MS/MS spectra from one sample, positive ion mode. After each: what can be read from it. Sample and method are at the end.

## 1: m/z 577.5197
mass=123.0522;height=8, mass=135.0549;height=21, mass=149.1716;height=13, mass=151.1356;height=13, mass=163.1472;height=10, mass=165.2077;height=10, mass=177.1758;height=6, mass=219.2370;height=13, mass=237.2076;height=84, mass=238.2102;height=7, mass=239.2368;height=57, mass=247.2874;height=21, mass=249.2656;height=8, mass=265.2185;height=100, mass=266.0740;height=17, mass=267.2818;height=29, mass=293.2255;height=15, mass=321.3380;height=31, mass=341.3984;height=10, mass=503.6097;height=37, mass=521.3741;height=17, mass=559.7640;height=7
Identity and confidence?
Ion formula probably C37H69O4+. Elutes at 51.5 min.

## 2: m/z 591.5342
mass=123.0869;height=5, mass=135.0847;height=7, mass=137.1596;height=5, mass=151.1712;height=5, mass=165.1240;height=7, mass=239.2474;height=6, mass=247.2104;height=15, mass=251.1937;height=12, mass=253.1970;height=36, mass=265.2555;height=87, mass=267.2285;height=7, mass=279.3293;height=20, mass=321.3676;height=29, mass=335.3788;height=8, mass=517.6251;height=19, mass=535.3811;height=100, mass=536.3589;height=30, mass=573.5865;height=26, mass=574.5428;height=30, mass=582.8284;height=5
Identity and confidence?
Ion formula probably C38H71O4+. Elutes at 52.7 min.

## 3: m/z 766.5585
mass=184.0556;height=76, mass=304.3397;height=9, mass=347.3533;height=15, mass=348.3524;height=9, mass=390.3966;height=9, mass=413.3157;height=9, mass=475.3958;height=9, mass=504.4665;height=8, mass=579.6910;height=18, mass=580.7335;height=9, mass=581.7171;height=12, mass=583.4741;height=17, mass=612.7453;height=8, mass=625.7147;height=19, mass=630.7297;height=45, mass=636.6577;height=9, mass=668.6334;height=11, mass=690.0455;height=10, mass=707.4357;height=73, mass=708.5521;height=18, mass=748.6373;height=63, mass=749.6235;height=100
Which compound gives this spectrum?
Ion formula probably C40H81NO10P+. This scan alone may not settle the call. Much of the strong signal is not assigned to this ion. Elutes at 51.6 min.

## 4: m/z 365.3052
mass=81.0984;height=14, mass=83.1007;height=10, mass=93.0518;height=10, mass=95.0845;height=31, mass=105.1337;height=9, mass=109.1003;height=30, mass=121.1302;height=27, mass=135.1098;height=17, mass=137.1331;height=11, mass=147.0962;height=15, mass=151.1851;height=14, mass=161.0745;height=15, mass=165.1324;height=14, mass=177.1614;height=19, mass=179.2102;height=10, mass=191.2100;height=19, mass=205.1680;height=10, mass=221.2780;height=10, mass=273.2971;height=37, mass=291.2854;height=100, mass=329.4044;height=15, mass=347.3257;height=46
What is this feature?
Ion formula probably C23H41O3+. Much of the strong signal is not assigned to this ion. Elutes at 51.0 min.

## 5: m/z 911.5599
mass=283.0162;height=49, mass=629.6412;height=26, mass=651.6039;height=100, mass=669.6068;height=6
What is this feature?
Likely formula C47H85O13P ([M+Na]+, ion C47H85NaO13P+). Elutes at 53.3 min.

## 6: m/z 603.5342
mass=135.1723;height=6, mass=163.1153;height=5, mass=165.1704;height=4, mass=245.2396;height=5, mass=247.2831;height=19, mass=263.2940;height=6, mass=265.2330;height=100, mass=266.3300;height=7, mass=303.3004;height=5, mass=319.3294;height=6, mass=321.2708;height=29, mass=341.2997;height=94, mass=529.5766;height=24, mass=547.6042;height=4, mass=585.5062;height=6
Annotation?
Ion formula probably C39H71O4+. Elutes at 53.2 min.

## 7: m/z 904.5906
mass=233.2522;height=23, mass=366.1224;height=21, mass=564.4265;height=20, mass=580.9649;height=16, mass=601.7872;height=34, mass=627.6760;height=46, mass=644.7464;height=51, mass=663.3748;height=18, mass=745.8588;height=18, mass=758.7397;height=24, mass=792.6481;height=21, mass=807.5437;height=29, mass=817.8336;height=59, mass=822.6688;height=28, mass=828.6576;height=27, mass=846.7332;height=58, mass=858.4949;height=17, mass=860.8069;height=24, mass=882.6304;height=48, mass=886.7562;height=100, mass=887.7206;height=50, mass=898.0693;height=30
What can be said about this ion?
Ion formula probably C47H87NO13P+. Much of the strong signal is not assigned to this ion. Elutes at 51.4 min.

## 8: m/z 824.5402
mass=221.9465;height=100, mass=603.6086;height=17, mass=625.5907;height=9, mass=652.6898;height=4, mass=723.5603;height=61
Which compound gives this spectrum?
Ion formula C43H80NNaO10P+; adduct and structure open. This scan alone may not settle the call. Much of the strong signal is not assigned to this ion. Elutes at 53.2 min.

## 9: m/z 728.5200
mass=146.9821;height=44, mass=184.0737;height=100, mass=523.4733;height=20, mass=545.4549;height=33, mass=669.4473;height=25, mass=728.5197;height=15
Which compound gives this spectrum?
Ion formula probably C38H76NNaO8P+. Elutes at 53.7 min.
Peak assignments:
146.9821 = C2H5NaO4P+
669.4473 = C35H67NaO8P+
728.5197 = C38H76NNaO8P+ precursor

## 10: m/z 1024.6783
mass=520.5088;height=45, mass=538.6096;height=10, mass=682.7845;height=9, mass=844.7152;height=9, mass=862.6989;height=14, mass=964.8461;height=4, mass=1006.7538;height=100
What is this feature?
Ion formula probably C52H98NO18+. Much of the strong signal is not assigned to this ion. Elutes at 52.1 min.

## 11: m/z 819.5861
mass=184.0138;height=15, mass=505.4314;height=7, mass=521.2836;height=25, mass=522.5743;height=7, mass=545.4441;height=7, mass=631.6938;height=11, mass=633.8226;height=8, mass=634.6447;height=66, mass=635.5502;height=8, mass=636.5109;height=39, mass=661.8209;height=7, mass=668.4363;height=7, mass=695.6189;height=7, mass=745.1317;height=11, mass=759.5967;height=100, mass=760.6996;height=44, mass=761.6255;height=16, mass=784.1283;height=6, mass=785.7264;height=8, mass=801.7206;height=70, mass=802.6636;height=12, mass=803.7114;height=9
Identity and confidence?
Ion formula probably C43H84N2O10P+. This scan alone may not settle the call. Elutes at 53.1 min.

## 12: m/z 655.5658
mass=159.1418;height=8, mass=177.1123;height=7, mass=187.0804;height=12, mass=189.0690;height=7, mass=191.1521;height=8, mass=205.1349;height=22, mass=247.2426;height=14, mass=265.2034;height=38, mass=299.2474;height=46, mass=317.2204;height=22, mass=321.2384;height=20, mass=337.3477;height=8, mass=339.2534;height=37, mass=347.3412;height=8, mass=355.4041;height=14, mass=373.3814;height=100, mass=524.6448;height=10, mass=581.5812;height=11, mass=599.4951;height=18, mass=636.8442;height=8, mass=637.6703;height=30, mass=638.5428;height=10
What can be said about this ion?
Ion formula probably C43H75O4+. This scan alone may not settle the call. Elutes at 53.9 min.

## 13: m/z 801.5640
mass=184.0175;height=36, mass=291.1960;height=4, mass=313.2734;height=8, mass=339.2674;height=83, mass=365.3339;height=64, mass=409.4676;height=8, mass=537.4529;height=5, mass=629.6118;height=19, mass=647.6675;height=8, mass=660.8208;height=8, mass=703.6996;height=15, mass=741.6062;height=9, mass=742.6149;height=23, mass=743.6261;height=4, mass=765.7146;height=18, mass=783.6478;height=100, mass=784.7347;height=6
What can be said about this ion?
Ion formula probably C44H82O10P+. This scan alone may not settle the call. Much of the strong signal is not assigned to this ion. Elutes at 51.0 min.

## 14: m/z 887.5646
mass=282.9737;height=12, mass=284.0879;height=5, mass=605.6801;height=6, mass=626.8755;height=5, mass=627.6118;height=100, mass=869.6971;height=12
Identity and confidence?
Ion formula probably C47H84O13P+. This ion alone may not settle the call. Elutes at 51.3 min.
Peak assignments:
627.6118 = C43H79O2+

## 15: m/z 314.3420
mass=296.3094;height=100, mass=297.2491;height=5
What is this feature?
Ion formula probably C20H44NO+. Elutes at 51.6 min.

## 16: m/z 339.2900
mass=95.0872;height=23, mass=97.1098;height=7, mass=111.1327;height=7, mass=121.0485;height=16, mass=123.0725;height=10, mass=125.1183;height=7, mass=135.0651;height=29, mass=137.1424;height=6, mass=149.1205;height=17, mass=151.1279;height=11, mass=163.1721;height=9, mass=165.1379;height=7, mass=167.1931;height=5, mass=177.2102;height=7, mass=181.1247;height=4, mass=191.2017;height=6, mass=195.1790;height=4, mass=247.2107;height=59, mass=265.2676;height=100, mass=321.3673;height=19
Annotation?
Ion formula probably C21H39O3+. This scan alone may not settle the call. Much of the strong signal is not assigned to this ion. Elutes at 51.2 min.

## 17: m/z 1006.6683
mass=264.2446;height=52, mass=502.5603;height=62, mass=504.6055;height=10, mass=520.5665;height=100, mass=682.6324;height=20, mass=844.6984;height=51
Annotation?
Ion formula C52H96NO17+; adduct and structure open. This scan alone may not settle the call. Much of the strong signal is not assigned to this ion. Elutes at 51.2 min.

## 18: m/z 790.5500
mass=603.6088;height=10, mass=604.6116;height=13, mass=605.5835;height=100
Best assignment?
Ion formula probably C42H79NO10P+. What was isolated is the M+2 isotope of that ion. Elutes at 53.0 min.

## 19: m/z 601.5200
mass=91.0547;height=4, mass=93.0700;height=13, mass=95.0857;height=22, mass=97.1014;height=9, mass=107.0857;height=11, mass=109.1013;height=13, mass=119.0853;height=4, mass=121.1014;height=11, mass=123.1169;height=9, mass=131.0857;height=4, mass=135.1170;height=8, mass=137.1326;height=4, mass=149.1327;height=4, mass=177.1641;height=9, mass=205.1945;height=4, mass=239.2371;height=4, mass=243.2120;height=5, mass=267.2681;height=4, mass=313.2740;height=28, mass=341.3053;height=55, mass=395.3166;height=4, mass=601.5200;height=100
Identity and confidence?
Ion formula probably C39H69O4+. Elutes at 51.4 min.
Peak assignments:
91.0547 = C7H7+
93.0700 = C7H9+
95.0857 = C7H11+
97.1014 = C7H13+
107.0857 = C8H11+
109.1013 = C8H13+
119.0853 = C9H11+
121.1014 = C9H13+
123.1169 = C9H15+
131.0857 = C10H11+
135.1170 = C10H15+
137.1326 = C10H17+
149.1327 = C11H17+
177.1641 = C13H21+
205.1945 = C15H25+
239.2371 = C16H31O+
243.2120 = C18H27+
267.2681 = C18H35O+
313.2740 = C19H37O3+
341.3053 = C21H41O3+
395.3166 = C24H43O4+
601.5200 = C39H69O4+ precursor

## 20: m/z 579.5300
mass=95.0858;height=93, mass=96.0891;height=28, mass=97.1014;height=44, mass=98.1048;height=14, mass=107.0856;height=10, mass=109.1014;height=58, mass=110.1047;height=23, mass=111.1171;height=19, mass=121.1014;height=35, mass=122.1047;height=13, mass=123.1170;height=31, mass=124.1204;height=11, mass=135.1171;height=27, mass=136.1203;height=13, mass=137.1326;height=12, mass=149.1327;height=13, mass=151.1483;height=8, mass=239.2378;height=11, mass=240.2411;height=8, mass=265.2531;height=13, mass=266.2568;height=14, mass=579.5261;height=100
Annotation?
By mass alone: 151.1483 C11H19+, 149.1327 C11H17+, 137.1326 C10H17+, 135.1171 C10H15+, 123.1170 C9H15+, 121.1014 C9H13+, 111.1171 C8H15+, 109.1014 C8H13+, 107.0856 C8H11+, 97.1014 C7H13+, 95.0858 C7H11+. Elutes at 51.6 min.

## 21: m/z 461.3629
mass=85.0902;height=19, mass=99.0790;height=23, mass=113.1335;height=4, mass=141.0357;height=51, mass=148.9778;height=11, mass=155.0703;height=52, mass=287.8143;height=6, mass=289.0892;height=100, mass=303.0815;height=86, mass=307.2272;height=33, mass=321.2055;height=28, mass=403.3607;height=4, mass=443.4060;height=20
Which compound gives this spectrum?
Ion formula probably C29H49O4+. Much of the strong signal is not assigned to this ion. Elutes at 52.2 min.

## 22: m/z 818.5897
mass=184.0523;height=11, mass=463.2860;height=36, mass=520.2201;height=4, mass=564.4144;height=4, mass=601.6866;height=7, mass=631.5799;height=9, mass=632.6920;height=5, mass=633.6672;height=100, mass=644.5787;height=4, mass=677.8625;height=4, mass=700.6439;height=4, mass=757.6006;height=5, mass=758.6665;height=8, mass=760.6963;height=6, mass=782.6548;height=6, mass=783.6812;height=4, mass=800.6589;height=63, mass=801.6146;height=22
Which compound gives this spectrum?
Ion formula probably C44H85NO10P+. Much of the strong signal is not assigned to this ion. Elutes at 50.8 min.

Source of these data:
Source: Homo sapiens
MS platform: LTQ Orbitrap Velos
Preparation in this study: MPLEx chloroform/methanol extraction of cells; lipid (organic) phase dried and analysed by reversed-phase LC-MS/MS on LTQ Orbitrap Velos, positive mode, HSS T3 column.
Time: 0 h
Material: primary human airway epithelial cells
Method: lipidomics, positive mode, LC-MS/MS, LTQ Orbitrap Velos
Extract: MPLEx chloroform/methanol, lipid phase
Treatment: mock infection
Title: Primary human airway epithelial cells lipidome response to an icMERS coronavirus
